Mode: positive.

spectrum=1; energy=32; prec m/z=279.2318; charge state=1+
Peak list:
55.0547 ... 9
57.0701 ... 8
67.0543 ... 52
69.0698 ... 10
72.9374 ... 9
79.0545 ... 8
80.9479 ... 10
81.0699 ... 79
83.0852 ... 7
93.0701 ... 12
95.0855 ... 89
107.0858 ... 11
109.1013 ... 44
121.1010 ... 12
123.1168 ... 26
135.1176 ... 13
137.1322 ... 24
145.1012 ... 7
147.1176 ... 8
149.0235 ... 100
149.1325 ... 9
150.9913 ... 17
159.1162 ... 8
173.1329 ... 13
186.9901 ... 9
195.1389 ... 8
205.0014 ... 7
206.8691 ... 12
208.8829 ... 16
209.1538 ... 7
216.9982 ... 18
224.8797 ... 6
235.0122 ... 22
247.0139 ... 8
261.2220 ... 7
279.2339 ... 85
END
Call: Low-mass fragments fit 149.1325 C11H17+, 137.1322 C10H17+, 123.1168 C9H15+, 121.1010 C9H13+, 109.1013 C8H13+, 107.0858 C8H11+, 95.0855 C7H11+, 93.0701 C7H9+, 83.0852 C6H11+, 81.0699 C6H9+, 79.0545 C6H7+, 69.0698 C5H9+, 67.0543 C5H7+, 57.0701 C4H9+, 55.0547 C4H7+. No confident formula. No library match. Retention 991 s.

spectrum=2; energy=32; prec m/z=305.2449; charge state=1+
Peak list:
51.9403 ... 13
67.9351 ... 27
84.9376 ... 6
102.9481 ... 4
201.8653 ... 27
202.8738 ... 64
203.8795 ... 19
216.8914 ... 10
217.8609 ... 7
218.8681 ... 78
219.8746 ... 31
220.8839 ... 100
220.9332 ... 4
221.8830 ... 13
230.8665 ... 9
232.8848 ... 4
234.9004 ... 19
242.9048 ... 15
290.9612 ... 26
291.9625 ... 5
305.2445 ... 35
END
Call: The ion is C18H34NaO2+. This ion alone may not settle the call. Much of the strong signal is not assigned to this ion. The spectrum may be mixed. Retention 991 s.

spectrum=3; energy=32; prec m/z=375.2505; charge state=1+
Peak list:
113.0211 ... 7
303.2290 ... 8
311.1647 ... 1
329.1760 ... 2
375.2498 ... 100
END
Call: Tentatively the lipid FA 18:2 ester of lactic acid (C21H36O4, [M+Na]+). Retention 989 s.
Peak formulas, by exact mass: 375.2498 C21H36NaO4+ precursor | 303.2290 C18H32NaO2+ | 113.0211 C3H6NaO3+

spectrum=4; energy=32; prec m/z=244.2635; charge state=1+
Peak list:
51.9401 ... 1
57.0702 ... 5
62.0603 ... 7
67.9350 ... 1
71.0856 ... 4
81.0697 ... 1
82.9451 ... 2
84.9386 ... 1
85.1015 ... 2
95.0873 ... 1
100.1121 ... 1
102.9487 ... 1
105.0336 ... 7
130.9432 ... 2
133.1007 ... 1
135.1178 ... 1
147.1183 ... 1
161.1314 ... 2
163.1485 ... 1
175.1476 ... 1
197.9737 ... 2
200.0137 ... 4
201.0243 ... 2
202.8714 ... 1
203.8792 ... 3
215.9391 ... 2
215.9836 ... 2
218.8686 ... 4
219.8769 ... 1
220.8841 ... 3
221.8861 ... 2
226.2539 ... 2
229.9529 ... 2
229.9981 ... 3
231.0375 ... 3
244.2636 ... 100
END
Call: Tentative composition C15H34NO+. Retention 990 s.

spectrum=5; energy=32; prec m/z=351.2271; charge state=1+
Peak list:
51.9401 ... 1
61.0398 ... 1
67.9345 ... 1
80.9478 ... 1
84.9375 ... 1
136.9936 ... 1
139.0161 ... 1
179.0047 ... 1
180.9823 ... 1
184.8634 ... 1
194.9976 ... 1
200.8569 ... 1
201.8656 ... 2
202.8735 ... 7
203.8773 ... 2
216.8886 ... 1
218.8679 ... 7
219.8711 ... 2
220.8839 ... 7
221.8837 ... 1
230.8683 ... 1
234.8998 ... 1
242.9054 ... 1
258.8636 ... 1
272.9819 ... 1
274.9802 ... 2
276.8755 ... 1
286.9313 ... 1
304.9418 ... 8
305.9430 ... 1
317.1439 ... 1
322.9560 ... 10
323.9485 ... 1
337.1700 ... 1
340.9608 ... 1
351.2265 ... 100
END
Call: No confident formula. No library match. The spectrum may be mixed. Retention 993 s.

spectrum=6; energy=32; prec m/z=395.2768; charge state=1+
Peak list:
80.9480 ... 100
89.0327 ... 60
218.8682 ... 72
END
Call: The ion is C21H40NaO5+. This ion alone may not settle the call. Retention 990 s.

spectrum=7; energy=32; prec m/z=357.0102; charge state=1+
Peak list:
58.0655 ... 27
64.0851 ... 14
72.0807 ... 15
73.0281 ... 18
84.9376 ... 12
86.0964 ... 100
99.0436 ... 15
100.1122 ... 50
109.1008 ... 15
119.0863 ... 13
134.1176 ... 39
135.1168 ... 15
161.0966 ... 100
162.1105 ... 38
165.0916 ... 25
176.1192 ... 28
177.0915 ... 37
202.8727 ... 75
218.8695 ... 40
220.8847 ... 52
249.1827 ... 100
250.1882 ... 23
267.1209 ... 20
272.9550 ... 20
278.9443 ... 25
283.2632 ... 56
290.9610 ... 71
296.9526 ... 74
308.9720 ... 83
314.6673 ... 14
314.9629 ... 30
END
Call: Likely inorganic or metal-containing ion. Retention 991 s.

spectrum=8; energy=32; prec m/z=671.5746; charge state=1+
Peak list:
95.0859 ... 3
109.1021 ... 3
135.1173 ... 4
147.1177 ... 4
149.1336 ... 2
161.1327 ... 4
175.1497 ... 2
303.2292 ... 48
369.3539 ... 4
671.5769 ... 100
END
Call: Tentatively the lipid CE 18:2 (C45H76O2, [M+Na]+). Retention 989 s.
Peak formulas, by exact mass: 671.5769 C45H76NaO2+ precursor | 303.2292 C18H32NaO2+ | 161.1327 C12H17+ | 147.1177 C11H15+ | 135.1173 C10H15+ | 109.1021 C8H13+ | 95.0859 C7H11+

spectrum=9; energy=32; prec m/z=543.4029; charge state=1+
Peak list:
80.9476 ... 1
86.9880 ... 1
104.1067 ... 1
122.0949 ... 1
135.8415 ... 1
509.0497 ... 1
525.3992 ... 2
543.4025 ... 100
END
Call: Tentative composition C32H56NaO5+. This ion alone may not settle the call. Retention 991 s.

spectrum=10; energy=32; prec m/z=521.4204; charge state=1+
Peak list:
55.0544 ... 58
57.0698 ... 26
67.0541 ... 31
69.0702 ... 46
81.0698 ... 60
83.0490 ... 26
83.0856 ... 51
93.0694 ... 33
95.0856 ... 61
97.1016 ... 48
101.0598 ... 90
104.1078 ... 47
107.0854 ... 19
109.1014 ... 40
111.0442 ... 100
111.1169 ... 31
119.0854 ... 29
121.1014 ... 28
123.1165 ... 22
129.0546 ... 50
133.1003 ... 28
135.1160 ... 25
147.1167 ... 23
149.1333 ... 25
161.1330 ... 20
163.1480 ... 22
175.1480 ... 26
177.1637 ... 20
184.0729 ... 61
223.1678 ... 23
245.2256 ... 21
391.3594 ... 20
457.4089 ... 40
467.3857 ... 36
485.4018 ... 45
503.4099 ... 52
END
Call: Mass differences fit H2O to 503.4099. Low-mass fragments fit 163.1480 C12H19+, 161.1330 C12H17+, 147.1167 C11H15+, 129.0546 C6H9O3+, 123.1165 C9H15+, 121.1014 C9H13+, 119.0854 C9H11+, 111.1169 C8H15+, 111.0442 C6H7O2+, 109.1014 C8H13+, 107.0854 C8H11+, 101.0598 C5H9O2+, 97.1016 C7H13+, 95.0856 C7H11+, 83.0856 C6H11+, 83.0490 C5H7O+, 81.0698 C6H9+, 69.0702 C5H9+, 67.0541 C5H7+, 57.0698 C4H9+, 55.0544 C4H7+. No confident formula. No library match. Retention 989 s.

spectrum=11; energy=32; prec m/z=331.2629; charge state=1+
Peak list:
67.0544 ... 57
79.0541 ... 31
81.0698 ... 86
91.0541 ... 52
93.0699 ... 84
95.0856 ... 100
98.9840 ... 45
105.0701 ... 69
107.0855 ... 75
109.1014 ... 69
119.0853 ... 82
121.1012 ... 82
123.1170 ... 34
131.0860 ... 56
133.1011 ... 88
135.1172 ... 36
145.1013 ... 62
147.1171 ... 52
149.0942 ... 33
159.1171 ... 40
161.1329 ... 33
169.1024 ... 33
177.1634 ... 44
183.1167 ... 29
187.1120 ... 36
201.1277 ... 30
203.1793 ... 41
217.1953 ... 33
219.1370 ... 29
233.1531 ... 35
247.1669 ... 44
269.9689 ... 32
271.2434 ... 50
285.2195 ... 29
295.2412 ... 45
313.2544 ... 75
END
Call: Mass differences fit 2 H2O to 295.2412. Tentative formulas, best first: C22H35O2+ 0.91. If right, neutral C22H34O2, [M+H]+. Under C22H35O2+: peaks explained: 233.1531 C15H21O2+, 217.1953 C16H25+, 203.1793 C15H23+, 201.1277 C14H17O+, 187.1120 C13H15O+, 177.1634 C13H21+, 161.1329 C12H17+, 159.1171 C12H15+, 147.1171 C11H15+, 145.1013 C11H13+, 135.1172 C10H15+, 133.1011 C10H13+, 131.0860 C10H11+, 123.1170 C9H15+, 121.1012 C9H13+, 119.0853 C9H11+, 109.1014 C8H13+, 107.0855 C8H11+, 105.0701 C8H9+, 95.0856 C7H11+, 93.0699 C7H9+, 91.0541 C7H7+, 81.0698 C6H9+, 79.0541 C6H7+, 67.0544 C5H7+. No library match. Retention 994 s.

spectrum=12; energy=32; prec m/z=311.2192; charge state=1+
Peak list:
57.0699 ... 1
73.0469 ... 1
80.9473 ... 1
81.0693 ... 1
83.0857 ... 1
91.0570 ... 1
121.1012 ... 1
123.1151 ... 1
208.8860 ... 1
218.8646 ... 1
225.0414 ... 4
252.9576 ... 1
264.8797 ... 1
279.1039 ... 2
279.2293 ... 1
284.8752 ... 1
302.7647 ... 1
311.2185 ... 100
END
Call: Likely siloxane background ion. A better scan would help confirm this. The spectrum may be mixed. Retention 988 s.

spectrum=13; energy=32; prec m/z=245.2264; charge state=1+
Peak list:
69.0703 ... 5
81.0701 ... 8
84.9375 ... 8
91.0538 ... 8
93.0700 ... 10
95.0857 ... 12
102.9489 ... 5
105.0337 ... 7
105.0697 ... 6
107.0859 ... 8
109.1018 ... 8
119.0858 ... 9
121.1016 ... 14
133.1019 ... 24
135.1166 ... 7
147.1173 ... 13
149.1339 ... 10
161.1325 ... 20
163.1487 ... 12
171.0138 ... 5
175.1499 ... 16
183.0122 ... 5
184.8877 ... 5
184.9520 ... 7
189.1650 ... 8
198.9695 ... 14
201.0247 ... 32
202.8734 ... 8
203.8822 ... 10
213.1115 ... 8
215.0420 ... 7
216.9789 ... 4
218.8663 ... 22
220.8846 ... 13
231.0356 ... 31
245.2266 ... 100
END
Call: Tentative composition C18H29+. Possibly formed in the source. The spectrum may be mixed. Retention 991 s.

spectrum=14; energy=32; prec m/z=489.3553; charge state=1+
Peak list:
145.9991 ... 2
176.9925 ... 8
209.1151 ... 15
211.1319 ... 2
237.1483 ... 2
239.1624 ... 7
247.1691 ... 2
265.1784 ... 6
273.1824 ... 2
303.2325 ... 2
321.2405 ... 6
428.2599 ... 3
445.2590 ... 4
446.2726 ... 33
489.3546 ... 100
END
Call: Tentative composition C28H50NaO5+. A better scan would help confirm this. Retention 989 s.

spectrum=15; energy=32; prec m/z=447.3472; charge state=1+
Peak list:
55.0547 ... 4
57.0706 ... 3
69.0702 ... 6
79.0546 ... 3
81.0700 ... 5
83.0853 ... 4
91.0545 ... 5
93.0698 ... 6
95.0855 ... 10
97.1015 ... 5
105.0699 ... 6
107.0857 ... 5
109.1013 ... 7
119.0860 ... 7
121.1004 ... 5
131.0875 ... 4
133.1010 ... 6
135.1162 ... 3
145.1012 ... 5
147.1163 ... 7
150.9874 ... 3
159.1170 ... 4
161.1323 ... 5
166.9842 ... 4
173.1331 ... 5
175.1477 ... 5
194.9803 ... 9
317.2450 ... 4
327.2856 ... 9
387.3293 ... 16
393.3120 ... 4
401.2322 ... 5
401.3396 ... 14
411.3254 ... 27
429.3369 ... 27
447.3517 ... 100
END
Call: Mass differences fit H2O to 429.3369, 2 H2O to 411.3254. Low-mass fragments fit 173.1331 C13H17+, 161.1323 C12H17+, 159.1170 C12H15+, 145.1012 C11H13+, 133.1010 C10H13+, 119.0860 C9H11+, 109.1013 C8H13+, 107.0857 C8H11+, 105.0699 C8H9+, 97.1015 C7H13+, 95.0855 C7H11+, 93.0698 C7H9+, 91.0545 C7H7+, 83.0853 C6H11+, 81.0700 C6H9+, 79.0546 C6H7+, 69.0702 C5H9+, 55.0547 C4H7+. Possible markers: 91.0545 (benzyl or tropylium). No confident formula. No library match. The spectrum may be mixed. Retention 988 s.

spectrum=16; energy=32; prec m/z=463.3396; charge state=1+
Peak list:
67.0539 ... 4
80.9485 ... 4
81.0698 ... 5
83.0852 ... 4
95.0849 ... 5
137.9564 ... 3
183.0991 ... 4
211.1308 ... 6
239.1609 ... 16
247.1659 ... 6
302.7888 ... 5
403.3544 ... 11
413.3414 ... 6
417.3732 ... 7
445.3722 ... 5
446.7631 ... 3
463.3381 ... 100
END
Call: Low-mass fragments fit 83.0852 C6H11+, 81.0698 C6H9+, 67.0539 C5H7+. No confident formula. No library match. Retention 991 s.

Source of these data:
Organism or sample type: Homo sapiens
Acquired on: Thermo Q Exactive HF-X Orbitrap
Preparation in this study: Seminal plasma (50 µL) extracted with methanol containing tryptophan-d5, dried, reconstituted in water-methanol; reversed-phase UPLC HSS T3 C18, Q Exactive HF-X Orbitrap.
Run type: standard
Material: NIST SRM 1950 blood plasma
Sample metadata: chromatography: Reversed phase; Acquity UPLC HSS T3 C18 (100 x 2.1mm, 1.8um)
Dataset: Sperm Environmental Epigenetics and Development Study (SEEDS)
